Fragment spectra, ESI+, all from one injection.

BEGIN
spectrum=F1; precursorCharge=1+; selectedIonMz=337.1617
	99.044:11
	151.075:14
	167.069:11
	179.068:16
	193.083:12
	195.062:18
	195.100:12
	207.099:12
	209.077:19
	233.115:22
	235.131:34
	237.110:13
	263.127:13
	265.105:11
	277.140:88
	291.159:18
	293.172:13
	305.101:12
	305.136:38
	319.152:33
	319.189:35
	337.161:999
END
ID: Mass differences fit CH4O to 305.136, CO2 to 293.172, C2H4O2 to 277.140. Fragments with one fitting formula: 151.075 C9H11O2+, 99.044 C5H7O2+. RT 6.4 min.

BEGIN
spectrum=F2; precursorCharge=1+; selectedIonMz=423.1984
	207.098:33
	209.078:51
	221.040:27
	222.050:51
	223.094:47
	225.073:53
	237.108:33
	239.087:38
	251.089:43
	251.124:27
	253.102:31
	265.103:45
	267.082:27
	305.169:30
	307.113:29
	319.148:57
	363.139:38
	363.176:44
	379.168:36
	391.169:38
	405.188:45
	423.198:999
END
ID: The ion is C20H32NaO8+. Estimated probability 0.95. RT 6.3 min.
Peak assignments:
  207.098 = C10H16NaO3+
  209.078 = C9H14NaO4+
  222.050 = C9H11NaO5+•
  223.094 = C10H16NaO4+
  225.073 = C9H14NaO5+
  237.108 = C11H18NaO4+
  251.124 = C12H20NaO4+
  265.103 = C12H18NaO5+
  363.176 = C18H28NaO6+
  405.188 = C20H30NaO7+
  423.198 = C20H32NaO8+ precursor

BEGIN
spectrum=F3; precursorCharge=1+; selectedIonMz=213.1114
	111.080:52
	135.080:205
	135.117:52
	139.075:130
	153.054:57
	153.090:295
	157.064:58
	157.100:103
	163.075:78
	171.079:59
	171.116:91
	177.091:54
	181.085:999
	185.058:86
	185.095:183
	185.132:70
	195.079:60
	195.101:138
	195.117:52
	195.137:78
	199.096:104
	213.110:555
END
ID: Ion C11H17O4+, likely [M+H]+ of C11H16O4; structure open. Estimated probability 0.76. RT 6.1 min.
Peak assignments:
  111.080 = C7H11O+
  135.080 = C9H11O+
  135.117 = C10H15+
  139.075 = C8H11O2+
  153.054 = C8H9O3+
  153.090 = C9H13O2+
  163.075 = C10H11O2+
  177.091 = C11H13O2+
  181.085 = C10H13O3+
  195.101 = C11H15O3+
  199.096 = C10H15O4+
  213.110 = C11H17O4+ precursor

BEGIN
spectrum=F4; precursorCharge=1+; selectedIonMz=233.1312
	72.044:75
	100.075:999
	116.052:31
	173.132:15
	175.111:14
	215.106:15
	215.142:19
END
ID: Best ion formula, uncertain: C18H17+. Possibly formed in the source. Some main peaks are unassigned, so the spectrum may be mixed. RT 6.4 min.

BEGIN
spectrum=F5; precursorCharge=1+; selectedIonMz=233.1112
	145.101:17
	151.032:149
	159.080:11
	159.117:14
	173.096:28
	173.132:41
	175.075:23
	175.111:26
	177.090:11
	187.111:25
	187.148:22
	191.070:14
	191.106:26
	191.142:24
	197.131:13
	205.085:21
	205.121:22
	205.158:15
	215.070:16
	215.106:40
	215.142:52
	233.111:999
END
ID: Fragments with one fitting formula: 173.132 C13H17+, 159.117 C12H15+, 145.101 C11H13+. RT 6.4 min.

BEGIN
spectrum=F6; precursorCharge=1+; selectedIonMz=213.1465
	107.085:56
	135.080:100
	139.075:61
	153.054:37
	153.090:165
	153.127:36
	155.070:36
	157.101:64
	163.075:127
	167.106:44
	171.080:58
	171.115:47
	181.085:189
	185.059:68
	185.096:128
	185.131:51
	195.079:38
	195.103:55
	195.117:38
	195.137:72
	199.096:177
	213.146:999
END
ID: Mass differences fit C2H6O to 167.106. Fragments with one fitting formula: 155.070 C8H11O3+, 153.127 C10H17O+, 153.090 C9H13O2+, 139.075 C8H11O2+, 107.085 C8H11+. RT 6.3 min.

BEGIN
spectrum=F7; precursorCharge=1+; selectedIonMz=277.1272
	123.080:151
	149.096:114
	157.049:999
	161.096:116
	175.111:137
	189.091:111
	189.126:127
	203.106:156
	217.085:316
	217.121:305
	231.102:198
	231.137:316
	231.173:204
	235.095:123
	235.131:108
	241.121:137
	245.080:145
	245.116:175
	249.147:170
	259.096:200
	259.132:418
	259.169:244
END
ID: Best ion formula, uncertain: C12H21O7+. This scan alone may not settle the call. RT 6.0 min.

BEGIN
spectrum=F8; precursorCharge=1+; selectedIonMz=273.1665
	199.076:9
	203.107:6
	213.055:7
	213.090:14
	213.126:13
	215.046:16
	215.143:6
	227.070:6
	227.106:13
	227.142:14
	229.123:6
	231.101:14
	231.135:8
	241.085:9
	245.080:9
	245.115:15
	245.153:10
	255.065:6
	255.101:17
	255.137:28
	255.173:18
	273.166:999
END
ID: The ion is C12H26NaO5+. Another ion of the same compound would help confirm this. RT 6.4 min.

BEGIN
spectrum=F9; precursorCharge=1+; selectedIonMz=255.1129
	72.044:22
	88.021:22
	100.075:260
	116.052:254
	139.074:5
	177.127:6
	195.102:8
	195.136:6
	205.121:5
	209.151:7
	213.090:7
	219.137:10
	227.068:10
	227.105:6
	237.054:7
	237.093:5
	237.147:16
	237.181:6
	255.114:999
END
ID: Fragments with one fitting formula: 100.075 C5H10NO+, 72.044 C3H6NO+. RT 6.5 min.

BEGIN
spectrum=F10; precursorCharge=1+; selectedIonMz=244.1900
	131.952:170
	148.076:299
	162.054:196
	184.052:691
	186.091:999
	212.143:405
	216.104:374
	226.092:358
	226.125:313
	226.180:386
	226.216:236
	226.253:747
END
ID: The ion is C13H26NO3+. This scan alone may not settle the call. RT 6.4 min.

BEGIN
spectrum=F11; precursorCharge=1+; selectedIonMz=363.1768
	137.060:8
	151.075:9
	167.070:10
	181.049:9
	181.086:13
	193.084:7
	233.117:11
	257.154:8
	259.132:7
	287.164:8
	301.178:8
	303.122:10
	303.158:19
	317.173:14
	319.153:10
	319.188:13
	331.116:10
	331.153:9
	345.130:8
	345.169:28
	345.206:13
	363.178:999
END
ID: Best ion formula, uncertain: C18H28NaO6+. This scan alone may not settle the call. Estimated probability 0.87. RT 6.4 min.
Peak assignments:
  137.060 = C8H9O2+
  151.075 = C9H11O2+
  167.070 = C9H11O3+
  181.049 = C9H9O4+
  181.086 = C10H13O3+
  193.084 = C11H13O3+
  233.117 = C14H17O3+
  259.132 = C16H19O3+
  287.164 = C18H23O3+
  303.158 = C18H23O4+
  363.178 = C18H28NaO6+ precursor

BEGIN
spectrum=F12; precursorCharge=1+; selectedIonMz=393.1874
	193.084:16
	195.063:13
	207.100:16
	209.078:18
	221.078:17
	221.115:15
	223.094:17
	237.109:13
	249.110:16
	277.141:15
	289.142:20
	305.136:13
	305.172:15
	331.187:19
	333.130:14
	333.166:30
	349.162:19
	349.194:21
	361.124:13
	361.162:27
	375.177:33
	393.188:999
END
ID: Best ion formula, uncertain: C19H30NaO7+. Estimated probability 0.56. RT 6.3 min.
Peak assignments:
  195.063 = C8H12NaO4+
  209.078 = C9H14NaO4+
  221.078 = C10H14NaO4+
  223.094 = C10H16NaO4+
  237.109 = C11H18NaO4+
  277.141 = C14H22NaO4+
  289.142 = C17H21O4+
  305.172 = C16H26NaO4+
  331.187 = C18H28NaO4+
  333.130 = C16H22NaO6+
  333.166 = C17H26NaO5+
  349.162 = C17H26NaO6+
  375.177 = C19H28NaO6+
  393.188 = C19H30NaO7+ precursor

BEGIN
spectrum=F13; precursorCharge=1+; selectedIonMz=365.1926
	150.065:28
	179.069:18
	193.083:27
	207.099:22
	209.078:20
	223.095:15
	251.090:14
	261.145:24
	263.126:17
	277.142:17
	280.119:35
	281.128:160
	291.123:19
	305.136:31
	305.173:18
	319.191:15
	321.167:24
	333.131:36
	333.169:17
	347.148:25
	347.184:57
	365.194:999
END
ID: The ion is C18H30NaO6+. This scan alone may not settle the call. RT 6.4 min.

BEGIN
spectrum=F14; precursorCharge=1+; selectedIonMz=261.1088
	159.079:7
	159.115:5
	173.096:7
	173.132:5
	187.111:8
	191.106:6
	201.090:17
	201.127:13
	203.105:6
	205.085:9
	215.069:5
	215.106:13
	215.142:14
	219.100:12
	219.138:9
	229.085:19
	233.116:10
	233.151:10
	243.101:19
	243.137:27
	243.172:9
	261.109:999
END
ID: Best ion formula, uncertain: C13H18NaO4+. This scan alone may not settle the call. RT 6.5 min.

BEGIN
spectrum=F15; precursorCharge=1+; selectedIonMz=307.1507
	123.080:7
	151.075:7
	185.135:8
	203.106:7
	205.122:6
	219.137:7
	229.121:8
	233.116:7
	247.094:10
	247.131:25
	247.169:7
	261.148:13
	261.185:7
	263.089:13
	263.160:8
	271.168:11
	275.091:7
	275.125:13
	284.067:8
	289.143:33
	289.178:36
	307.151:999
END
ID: Best ion formula, uncertain: C15H24NaO5+. This scan alone may not settle the call. RT 6.1 min.

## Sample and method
Source given for the study: environmental samples
Mass spectrometer: LTQ Orbitrap Elite
Material: sea spray aerosol on filter
Data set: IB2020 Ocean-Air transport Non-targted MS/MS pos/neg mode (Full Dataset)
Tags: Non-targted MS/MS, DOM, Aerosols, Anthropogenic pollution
